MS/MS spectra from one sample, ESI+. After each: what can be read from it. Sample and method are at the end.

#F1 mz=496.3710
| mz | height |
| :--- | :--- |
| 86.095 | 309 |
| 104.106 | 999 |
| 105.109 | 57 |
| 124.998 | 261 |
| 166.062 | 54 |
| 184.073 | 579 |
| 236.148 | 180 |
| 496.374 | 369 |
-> Likely the lipid LPC O-17:0 (C25H54NO6P, [M+H]+). Estimated probability 0.79. Eluted at 820 s.
Peaks:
- 86.095: C5H12N+
- 104.106: C5H14NO+
- 124.998: C2H6O4P+
- 166.062: C5H13NO3P+
- 496.374: C25H55NO6P+ (precursor)

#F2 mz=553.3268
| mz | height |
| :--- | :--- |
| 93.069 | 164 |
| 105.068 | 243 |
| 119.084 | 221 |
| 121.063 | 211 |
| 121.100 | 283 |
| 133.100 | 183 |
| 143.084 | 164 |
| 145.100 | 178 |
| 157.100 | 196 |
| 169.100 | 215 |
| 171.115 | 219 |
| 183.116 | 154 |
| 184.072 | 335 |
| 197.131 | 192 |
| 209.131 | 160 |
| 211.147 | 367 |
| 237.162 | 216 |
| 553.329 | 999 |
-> Candidate ion formulas, none certain: C37H45O4+ (100% of fragment height). If right, neutral C37H44O4, [M+H]+. Assuming C37H45O4+: assigned ions: 237.162 C18H21+, 211.147 C16H19+, 209.131 C16H17+, 197.131 C15H17+, 183.116 C14H15+, 171.115 C13H15+, 169.100 C13H13+, 157.100 C12H13+, 145.100 C11H13+, 143.084 C11H11+, 133.100 C10H13+, 121.100 C9H13+, 121.063 C8H9O+, 119.084 C9H11+, 105.068 C8H9+, 93.069 C7H9+. Eluted at 921 s.

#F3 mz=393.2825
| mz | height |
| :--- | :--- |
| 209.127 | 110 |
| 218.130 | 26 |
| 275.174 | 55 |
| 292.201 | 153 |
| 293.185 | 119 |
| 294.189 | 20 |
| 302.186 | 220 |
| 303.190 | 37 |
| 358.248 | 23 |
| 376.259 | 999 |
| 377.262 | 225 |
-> Tentatively CC(C)(C)C(=O)Nc1cc(NC(=O)C(C)(C)C)cc(NC(=O)C(C)(C)C)c1 (C21H33N3O3, [M+NH4]+). Class: Benzene and substituted derivatives. Estimated probability 0.67. Eluted at 623 s.
Structure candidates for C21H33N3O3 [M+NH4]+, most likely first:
- 67% CC(C)(C)C(=O)Nc1cc(NC(=O)C(C)(C)C)cc(NC(=O)C(C)(C)C)c1
- 5% N-[3,5-bis(2-methylbutanoylamino)phenyl]-2-methylbutanamide, CCC(C)C(=O)Nc1cc(NC(=O)C(C)CC)cc(NC(=O)C(C)CC)c1
- 28% not listed
Peaks:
- 209.127: C11H17N2O2+
- 275.174: C16H23N2O2+
- 292.201: C16H26N3O2+
- 293.185: C16H25N2O3+
- 376.259: C21H34N3O3+ (NH3 lost)

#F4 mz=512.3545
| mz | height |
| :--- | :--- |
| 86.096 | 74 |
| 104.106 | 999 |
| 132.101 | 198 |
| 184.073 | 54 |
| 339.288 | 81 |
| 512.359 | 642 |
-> Candidate ion formulas, none certain: C28H50NO7+ (100% of fragment height). If right, neutral C28H49NO7, [M+H]+. Assuming C28H50NO7+: fragment formulas: 339.288 C21H39O3+, 132.101 C6H14NO2+, 104.106 C5H14NO+, 86.096 C5H12N+. Eluted at 765 s.

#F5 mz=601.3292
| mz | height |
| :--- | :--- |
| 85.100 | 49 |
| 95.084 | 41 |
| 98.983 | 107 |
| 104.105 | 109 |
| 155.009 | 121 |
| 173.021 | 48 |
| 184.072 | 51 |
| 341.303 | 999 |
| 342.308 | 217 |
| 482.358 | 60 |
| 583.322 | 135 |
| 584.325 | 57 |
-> Likely the lipid LPI 18:0 (C27H53O12P, [M+H]+). Estimated probability 0.84. Eluted at 777 s.
Peaks:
- 85.100: C6H13+
- 95.084: C7H11+
- 98.983: H4O4P+
- 155.009: C3H8O5P+
- 341.303: C21H41O3+
- 583.322: C27H52O11P+ (H2O lost)

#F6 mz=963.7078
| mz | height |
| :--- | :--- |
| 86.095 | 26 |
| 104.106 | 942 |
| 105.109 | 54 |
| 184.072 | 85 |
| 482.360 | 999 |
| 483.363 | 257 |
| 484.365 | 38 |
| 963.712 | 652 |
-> Ion formula probably C48H105N2O12P2+. Class: Glycerophospholipids. Estimated probability 0.89. Eluted at 778 s.
Peaks:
- 104.106: C5H14NO+
- 963.712: C48H105N2O12P2+ (precursor)

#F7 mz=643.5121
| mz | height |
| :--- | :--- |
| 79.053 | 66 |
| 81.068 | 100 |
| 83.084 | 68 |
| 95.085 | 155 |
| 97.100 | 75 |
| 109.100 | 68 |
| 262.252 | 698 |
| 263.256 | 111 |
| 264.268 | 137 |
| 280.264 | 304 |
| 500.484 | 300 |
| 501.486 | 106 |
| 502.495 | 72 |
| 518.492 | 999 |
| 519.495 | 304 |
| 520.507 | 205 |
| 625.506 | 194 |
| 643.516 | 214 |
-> [M+H]+ of C36H71N2O5P; a weak lead is CCCCCCCCCC=CCCC=CC(O)C(COP(=O)(O)CCN)NC(=O)CCCCCCCCCCCCCCC or something close to it. Estimated probability 0.65. Eluted at 981 s.
Structure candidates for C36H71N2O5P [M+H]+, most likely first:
- 65% CCCCCCCCCC=CCCC=CC(O)C(COP(=O)(O)CCN)NC(=O)CCCCCCCCCCCCCCC
- 35% not listed
Peaks:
- 79.053: C6H7+
- 81.068: C6H9+
- 83.084: C6H11+
- 95.085: C7H11+
- 97.100: C7H13+
- 109.100: C8H13+
- 262.252: C18H32N+
- 264.268: C18H34N+
- 280.264: C18H34NO+
- 502.495: C34H64NO+
- 518.492: C34H64NO2+
- 520.507: C34H66NO2+
- 625.506: C36H70N2O4P+ (H2O lost)
- 643.516: C36H72N2O5P+ (precursor)

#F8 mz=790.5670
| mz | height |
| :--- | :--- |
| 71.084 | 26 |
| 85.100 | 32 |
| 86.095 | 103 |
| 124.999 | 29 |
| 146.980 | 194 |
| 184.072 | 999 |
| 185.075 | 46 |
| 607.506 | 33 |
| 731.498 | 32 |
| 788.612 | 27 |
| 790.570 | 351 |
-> Ion formula probably C44H82NNaO7P+. Class: Glycerophospholipids. Estimated probability 0.74. Eluted at 948 s.
Peaks:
- 86.095: C5H12N+
- 146.980: C2H5NaO4P+
- 790.570: C44H82NNaO7P+ (precursor)

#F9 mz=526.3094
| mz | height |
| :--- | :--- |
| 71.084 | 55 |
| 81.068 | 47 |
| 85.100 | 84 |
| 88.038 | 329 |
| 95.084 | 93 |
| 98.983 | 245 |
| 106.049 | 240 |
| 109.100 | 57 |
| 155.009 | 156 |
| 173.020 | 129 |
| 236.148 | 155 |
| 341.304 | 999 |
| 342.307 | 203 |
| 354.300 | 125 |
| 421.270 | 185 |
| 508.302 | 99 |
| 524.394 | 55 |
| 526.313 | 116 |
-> A weak lead: LPS 18:0, C24H48NO9P, [M+H]+. Estimated probability 0.67. Eluted at 811 s.
Peaks:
- 71.084: C5H11+
- 81.068: C6H9+
- 85.100: C6H13+
- 88.038: C3H6NO2+
- 95.084: C7H11+
- 98.983: H4O4P+
- 106.049: C3H8NO3+
- 109.100: C8H13+
- 155.009: C3H8O5P+
- 173.020: C3H10O6P+
- 236.148: C10H22NO5+
- 341.304: C21H41O3+
- 354.300: C21H40NO3+
- 421.270: C21H42O6P+
- 508.302: C24H47NO8P+ (H2O lost)
- 526.313: C24H49NO9P+ (precursor)

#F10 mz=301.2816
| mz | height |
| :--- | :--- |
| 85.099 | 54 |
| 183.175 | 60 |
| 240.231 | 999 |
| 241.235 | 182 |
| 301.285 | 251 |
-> Likely lauramidopropyl dimethylamine oxide, CCCCCCCCCCCC(=O)NCCC[N+](C)(C)[O-] or a close isomer (C17H36N2O2, [M+H]+). Class: Fatty Acyls. Estimated probability 0.76. Eluted at 647 s.
Structure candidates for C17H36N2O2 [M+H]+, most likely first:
- 76% lauramidopropyl dimethylamine oxide, CCCCCCCCCCCC(=O)NCCC[N+](C)(C)[O-]
- 24% not listed
Peaks:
- 85.099: C6H13+
- 183.175: C12H23O+
- 240.231: C15H30NO+ (C2H7NO lost)
- 301.285: C17H37N2O2+ (precursor)

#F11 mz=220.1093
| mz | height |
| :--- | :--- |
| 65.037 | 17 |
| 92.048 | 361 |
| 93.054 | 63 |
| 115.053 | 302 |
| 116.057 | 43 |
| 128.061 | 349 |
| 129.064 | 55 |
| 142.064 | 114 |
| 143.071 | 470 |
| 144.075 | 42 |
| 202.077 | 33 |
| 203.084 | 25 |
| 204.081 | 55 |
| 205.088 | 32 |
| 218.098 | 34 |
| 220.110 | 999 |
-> Likely N-phenyl-2H-naphthalen-1-imine, C1=Cc2ccccc2C(=Nc2ccccc2)C1 (C16H13N, [M+H]+). Class: Naphthalenes. Estimated probability 0.72. Eluted at 770 s.
Structure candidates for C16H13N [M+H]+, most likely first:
- 72% N-phenyl-2H-naphthalen-1-imine, C1=Cc2ccccc2C(=Nc2ccccc2)C1
- 6% N-phenyl-1H-naphthalen-2-imine, C1=Cc2ccccc2CC1=Nc1ccccc1
- 22% not listed
Peaks:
- 92.048: C6H6N+
- 115.053: C9H7+
- 142.064: C10H8N+ (C6H6 lost)
- 203.084: C16H11+ (NH3 lost)
- 204.081: C15H10N+ (CH4 lost)
- 220.110: C16H14N+ (precursor)

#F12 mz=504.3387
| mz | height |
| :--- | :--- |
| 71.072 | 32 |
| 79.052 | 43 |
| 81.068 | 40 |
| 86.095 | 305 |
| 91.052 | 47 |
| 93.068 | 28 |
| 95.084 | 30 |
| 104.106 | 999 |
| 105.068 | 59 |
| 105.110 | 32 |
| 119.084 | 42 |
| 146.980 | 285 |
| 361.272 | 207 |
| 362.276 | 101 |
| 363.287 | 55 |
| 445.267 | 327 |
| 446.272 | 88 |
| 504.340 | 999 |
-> A weak lead: LPC O-16:0, C24H52NO6P, [M+Na]+. Estimated probability 0.58. Eluted at 776 s.
Peaks:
- 86.095: C5H12N+
- 104.106: C5H14NO+
- 119.084: C9H11+
- 146.980: C2H5NaO4P+
- 361.272: C23H37O3+
- 363.287: C23H39O3+
- 445.267: C21H43NaO6P+ (C3H9N lost)
- 504.340: C24H52NNaO6P+ (precursor)

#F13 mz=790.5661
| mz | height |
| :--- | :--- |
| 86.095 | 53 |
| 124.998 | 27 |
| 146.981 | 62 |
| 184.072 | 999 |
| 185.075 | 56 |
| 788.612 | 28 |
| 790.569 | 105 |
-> Ion formula probably C44H82NNaO7P+. Class: Glycerophospholipids. Estimated probability 0.74. Eluted at 981 s.
Peaks:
- 86.095: C5H12N+
- 146.981: C2H5NaO4P+
- 790.569: C44H82NNaO7P+ (precursor)

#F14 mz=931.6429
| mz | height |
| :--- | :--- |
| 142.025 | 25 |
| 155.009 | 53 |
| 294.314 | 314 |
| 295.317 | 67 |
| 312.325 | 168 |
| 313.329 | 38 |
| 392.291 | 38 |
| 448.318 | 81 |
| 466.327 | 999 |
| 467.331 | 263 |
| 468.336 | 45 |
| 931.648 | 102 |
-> Ion formula probably C46H97N2O12P2+. Estimated probability 0.80. Eluted at 873 s.
Peaks:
- 294.314: C20H40N+
- 312.325: C20H42NO+
- 931.648: C46H97N2O12P2+ (precursor)

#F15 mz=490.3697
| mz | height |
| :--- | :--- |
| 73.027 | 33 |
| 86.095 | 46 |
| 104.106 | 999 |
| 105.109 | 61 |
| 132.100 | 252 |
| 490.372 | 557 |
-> Likely LDGCC 16:0, CCCCCCCCCCCCCCCC(=O)OCC(O)COC(OCC[N+](C)(C)C)C(=O)[O-] or a close isomer (C26H51NO7, [M+H]+). Estimated probability 0.84. Eluted at 831 s.
Structure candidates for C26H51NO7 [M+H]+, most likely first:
- 84% LDGCC 16:0, CCCCCCCCCCCCCCCC(=O)OCC(O)COC(OCC[N+](C)(C)C)C(=O)[O-]
- 16% not listed
Peaks:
- 86.095: C5H12N+
- 104.106: C5H14NO+
- 132.100: C6H14NO2+
- 490.372: C26H52NO7+ (precursor)

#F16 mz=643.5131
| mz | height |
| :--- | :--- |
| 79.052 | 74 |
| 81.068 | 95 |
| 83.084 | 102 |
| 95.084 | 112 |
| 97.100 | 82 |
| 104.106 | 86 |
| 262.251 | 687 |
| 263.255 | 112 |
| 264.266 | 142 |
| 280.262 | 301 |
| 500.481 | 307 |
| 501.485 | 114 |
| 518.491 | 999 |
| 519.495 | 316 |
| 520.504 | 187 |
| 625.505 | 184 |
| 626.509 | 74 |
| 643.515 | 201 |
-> Ion formula probably C36H72N2O5P+. Estimated probability 0.73. Eluted at 945 s.
Structure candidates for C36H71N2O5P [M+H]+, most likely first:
- 57% CCCCCCCCCC=CCCC=CC(O)C(COP(=O)(O)CCN)NC(=O)CCCCCCCCCCCCCCC
- 43% not listed
Peaks:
- 79.052: C6H7+
- 81.068: C6H9+
- 83.084: C6H11+
- 95.084: C7H11+
- 97.100: C7H13+
- 104.106: C5H14NO+
- 262.251: C18H32N+
- 264.266: C18H34N+
- 280.262: C18H34NO+
- 500.481: C34H62NO+
- 518.491: C34H64NO2+
- 520.504: C34H66NO2+
- 625.505: C36H70N2O4P+ (H2O lost)
- 643.515: C36H72N2O5P+ (precursor)

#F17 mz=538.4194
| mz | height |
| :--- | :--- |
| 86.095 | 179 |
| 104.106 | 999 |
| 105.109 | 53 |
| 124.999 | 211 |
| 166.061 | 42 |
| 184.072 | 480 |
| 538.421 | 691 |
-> Ion C28H61NO6P+, likely [M+H]+ of C28H60NO6P; structure open. Class: Glycerophospholipids. Estimated probability 0.87. Eluted at 974 s.
Peaks:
- 86.095: C5H12N+
- 104.106: C5H14NO+
- 124.999: C2H6O4P+
- 166.061: C5H13NO3P+
- 538.421: C28H61NO6P+ (precursor)

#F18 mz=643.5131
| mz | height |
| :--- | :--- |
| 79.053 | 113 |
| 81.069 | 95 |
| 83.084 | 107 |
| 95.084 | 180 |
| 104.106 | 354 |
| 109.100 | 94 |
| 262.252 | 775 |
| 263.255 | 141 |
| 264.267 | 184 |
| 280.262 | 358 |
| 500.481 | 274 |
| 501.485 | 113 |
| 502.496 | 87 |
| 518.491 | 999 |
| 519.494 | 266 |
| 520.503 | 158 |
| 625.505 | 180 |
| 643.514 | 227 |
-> [M+H]+ of C36H71N2O5P; a weak lead is CCCCCCCCCC=CCCC=CC(O)C(COP(=O)(O)CCN)NC(=O)CCCCCCCCCCCCCCC or something close to it. Estimated probability 0.65. Eluted at 917 s.
Structure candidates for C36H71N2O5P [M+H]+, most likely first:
- 65% CCCCCCCCCC=CCCC=CC(O)C(COP(=O)(O)CCN)NC(=O)CCCCCCCCCCCCCCC
- 35% not listed
Peaks:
- 79.053: C6H7+
- 81.069: C6H9+
- 83.084: C6H11+
- 95.084: C7H11+
- 104.106: C5H14NO+
- 109.100: C8H13+
- 262.252: C18H32N+
- 264.267: C18H34N+
- 280.262: C18H34NO+
- 500.481: C34H62NO+
- 502.496: C34H64NO+
- 518.491: C34H64NO2+
- 520.503: C34H66NO2+
- 625.505: C36H70N2O4P+ (H2O lost)
- 643.514: C36H72N2O5P+ (precursor)

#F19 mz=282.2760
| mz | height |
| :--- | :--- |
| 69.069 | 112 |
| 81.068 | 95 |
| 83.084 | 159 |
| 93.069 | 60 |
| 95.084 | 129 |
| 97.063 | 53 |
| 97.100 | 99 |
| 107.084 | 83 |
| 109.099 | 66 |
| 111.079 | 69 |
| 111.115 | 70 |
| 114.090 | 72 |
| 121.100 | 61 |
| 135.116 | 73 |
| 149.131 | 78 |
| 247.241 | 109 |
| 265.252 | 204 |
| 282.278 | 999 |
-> Ion C18H36NO+, likely [M+H]+ of C18H35NO; structure open. Class: Fatty Acyls. Estimated probability 0.77. Eluted at 947 s.
Peaks:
- 69.069: C5H9+
- 81.068: C6H9+
- 83.084: C6H11+
- 93.069: C7H9+
- 95.084: C7H11+
- 97.063: C6H9O+
- 97.100: C7H13+
- 107.084: C8H11+
- 109.099: C8H13+
- 111.079: C7H11O+
- 111.115: C8H15+
- 114.090: C6H12NO+
- 121.100: C9H13+
- 135.116: C10H15+
- 149.131: C11H17+
- 247.241: C18H31+ (H2O + NH3 lost)
- 265.252: C18H33O+ (NH3 lost)
- 282.278: C18H36NO+ (precursor)

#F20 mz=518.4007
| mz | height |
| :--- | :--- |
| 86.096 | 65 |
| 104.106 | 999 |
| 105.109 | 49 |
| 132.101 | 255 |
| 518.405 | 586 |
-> [M+H]+ of C28H55NO7; a weak lead is LDGCC 18:0, CCCCCCCCCCCCCCCCCC(=O)OCC(O)COC(OCC[N+](C)(C)C)C(=O)[O-] or something close to it. Estimated probability 0.61. Eluted at 925 s.
Structure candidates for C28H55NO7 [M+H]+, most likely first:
- 61% LDGCC 18:0, CCCCCCCCCCCCCCCCCC(=O)OCC(O)COC(OCC[N+](C)(C)C)C(=O)[O-]
- 39% not listed
Peaks:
- 86.096: C5H12N+
- 104.106: C5H14NO+
- 132.101: C6H14NO2+
- 518.405: C28H56NO7+ (precursor)

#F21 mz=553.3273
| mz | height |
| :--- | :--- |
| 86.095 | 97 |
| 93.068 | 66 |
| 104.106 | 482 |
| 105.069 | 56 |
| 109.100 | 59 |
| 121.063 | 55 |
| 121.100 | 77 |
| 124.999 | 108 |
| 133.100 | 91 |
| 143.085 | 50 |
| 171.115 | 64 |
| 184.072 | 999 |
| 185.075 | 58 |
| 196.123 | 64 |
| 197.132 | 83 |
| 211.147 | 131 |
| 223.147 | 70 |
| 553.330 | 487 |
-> Small ions: 133.100 C10H13+, 121.100 C9H13+, 109.100 C8H13+, 105.069 C8H9+, 104.106 C5H14NO+, 86.095 C5H12N+. Often a marker: 104.106 (choline); isomers are possible. Eluted at 949 s.

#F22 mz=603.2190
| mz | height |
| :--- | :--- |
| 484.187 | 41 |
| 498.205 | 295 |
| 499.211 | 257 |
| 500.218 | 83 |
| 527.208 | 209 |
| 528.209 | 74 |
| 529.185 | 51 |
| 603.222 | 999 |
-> Ion formula probably C35H31N4O6+. Estimated probability 0.57. Eluted at 970 s.
Structure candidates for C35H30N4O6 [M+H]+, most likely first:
- 46% C=CC1=C(C)C2=NC1=CC1=C(C)C3=C(O)C(O)(C(=O)OC)C(=C4N=C(C=c5[nH]c(c(C=C)c5C)=C2)C(C)=C4C=CC(=O)O)C3=N1
- 54% not listed
Peaks:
- 498.205: C34H28NO3+
- 527.208: C33H27N4O3+ (C2H4O3 lost)
- 529.185: C32H25N4O4+ (C3H6O2 lost)
- 603.222: C35H31N4O6+ (precursor)

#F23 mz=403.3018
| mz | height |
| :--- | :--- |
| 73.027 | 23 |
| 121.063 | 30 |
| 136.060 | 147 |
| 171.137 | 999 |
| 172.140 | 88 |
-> Candidate ion formulas, none certain: C22H43O6+ (66% of fragment height). If right, neutral C22H42O6, [M+H]+. Eluted at 938 s.

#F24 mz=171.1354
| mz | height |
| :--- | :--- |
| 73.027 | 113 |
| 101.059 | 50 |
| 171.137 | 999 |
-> Ion C10H19O2+, likely [M+H]+ of C10H18O2; structure open. A better scan would help confirm this. Estimated probability 0.84. Eluted at 951 s.
Peaks:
- 73.027: C3H5O2+ (C7H14 lost)
- 101.059: C5H9O2+ (C5H10 lost)
- 171.137: C10H19O2+ (precursor)

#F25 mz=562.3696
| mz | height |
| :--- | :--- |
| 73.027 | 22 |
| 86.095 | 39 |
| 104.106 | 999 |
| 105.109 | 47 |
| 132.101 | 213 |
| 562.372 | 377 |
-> [M+H]+ of C32H51NO7; a weak lead is LDGCC 22:6, CCC=CCC=CCC=CCC=CCC=CCC=CCCC(=O)OCC(O)COC(OCC[N+](C)(C)C)C(=O)[O-] or something close to it. Class: Glycerolipids. Estimated probability 0.66. Eluted at 795 s.
Structure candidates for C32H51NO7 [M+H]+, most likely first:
- 66% LDGCC 22:6, CCC=CCC=CCC=CCC=CCC=CCC=CCCC(=O)OCC(O)COC(OCC[N+](C)(C)C)C(=O)[O-]
- 3% CCC=CCC=CCC=CCC=CCC=CCC=CCCC(=O)OC(CO)COC(OCC[N+](C)(C)C)C(=O)[O-] (in silico)
- 31% not listed
Peaks:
- 104.106: C5H14NO+
- 132.101: C6H14NO2+
- 562.372: C32H52NO7+ (precursor)

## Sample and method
Organism: Orbicella faveolata
Mass spectrometer: impact II
Preparation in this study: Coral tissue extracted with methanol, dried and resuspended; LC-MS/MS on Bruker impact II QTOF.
Sample metadata: material: coral tissue extract; time: Winter
Title: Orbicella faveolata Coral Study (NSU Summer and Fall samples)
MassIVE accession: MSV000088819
